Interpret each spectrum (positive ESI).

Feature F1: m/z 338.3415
strong (>30%): 338.3409 [C22H44NO+ (precursor)]
medium (5-30%): 69.0699 [C5H9+] 81.0698 [C6H9+] 83.0854 [C6H11+] 95.0853 [C7H11+] 97.1014 [C7H13+] 100.0755 [C5H10NO+] 107.0851 [C8H11+] 109.1010 [C8H13+] 111.1168 [C8H15+] 114.0913 [C6H12NO+] 135.1167 [C10H15+] 303.3038 321.3145 [C22H41O+ loss of NH3]
weak (<5%): 86.0599 [C4H8NO+] 125.0954 [C8H13O+] 139.1108 149.1324 [C11H17+] 163.1479 [C12H19+] 170.1533 [C10H20NO+] 184.1688 [C11H22NO+] 198.1844 212.2007 [C13H26NO+] 226.2160 [C14H28NO+] 268.2632 [C17H34NO+ loss of C5H10]
Best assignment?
Tentatively the lipid FA 22:1 amide (C22H43NO, [M+H]+). It comes off at 18.0 min.

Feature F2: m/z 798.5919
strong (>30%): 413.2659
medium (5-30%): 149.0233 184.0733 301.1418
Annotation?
Best ion formula, uncertain: C45H83NO8P+. It comes off at 17.9 min.

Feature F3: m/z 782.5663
strong (>30%): 184.0735 782.5651 [C42H82NNaO8P+ (precursor)]
medium (5-30%): 86.0965 [C5H12N+] 577.5195 [C37H69O4+]
Annotation?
Ion formula C42H82NNaO8P+; adduct and structure open. Likely class: Glycerophospholipids. This scan alone may not settle the call. It comes off at 18.4 min.

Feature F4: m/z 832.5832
strong (>30%): 184.0731 [C5H15NO4P+] 832.5806 [C48H83NO8P+ (precursor)]
medium (5-30%): 86.0965 [C5H12N+] 649.5164 [C36H74O7P+]
weak (<5%): 341.3047
Identity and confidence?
Ion C48H83NO8P+, likely [M+H]+ of C48H82NO8P; structure open. It comes off at 18.4 min.

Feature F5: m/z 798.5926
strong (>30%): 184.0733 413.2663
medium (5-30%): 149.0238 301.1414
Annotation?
Best ion formula, uncertain: C45H83NO8P+. It comes off at 17.9 min.

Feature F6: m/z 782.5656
strong (>30%): 184.0732 782.5650 [C42H82NNaO8P+ (precursor)]
medium (5-30%): 86.0968 [C5H12N+]
weak (<5%): 577.5205
Which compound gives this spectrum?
Ion formula C42H82NNaO8P+; adduct and structure open. Likely class: Glycerophospholipids. This scan alone may not settle the call. It comes off at 18.4 min.

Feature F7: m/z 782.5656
strong (>30%): 146.9815 [C2H5NaO4P+] 184.0730 782.5652 [C42H82NNaO8P+ (precursor)]
medium (5-30%): 86.0965 [C5H12N+] 577.5187 599.5006 [C37H68NaO4+]
Identity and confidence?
Likely the lipid PC 34:1 (C42H82NO8P, [M+Na]+). It comes off at 18.7 min.

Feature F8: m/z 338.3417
strong (>30%): 338.3411 [C22H44NO+ (precursor)]
medium (5-30%): 69.0699 [C5H9+] 81.0699 [C6H9+] 83.0857 [C6H11+] 95.0855 [C7H11+] 97.1011 [C7H13+] 109.1015 [C8H13+] 114.0911 [C6H12NO+] 303.3047 [C22H39+ loss of H2O + NH3] 321.3144
weak (<5%): 125.0967 [C8H13O+] 135.1164 [C10H15+] 149.1325 [C11H17+] 184.0735 226.2159 [C14H28NO+]
What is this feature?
Tentatively the lipid FA 22:1 amide (C22H43NO, [M+H]+). It comes off at 18.2 min.

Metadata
Source: Mus musculus
Instrument: impact II
Preparation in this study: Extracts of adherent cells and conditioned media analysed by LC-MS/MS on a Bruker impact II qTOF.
Sample: material: conditioned medium; strain: LA-4; time: 0 h post exposure
Data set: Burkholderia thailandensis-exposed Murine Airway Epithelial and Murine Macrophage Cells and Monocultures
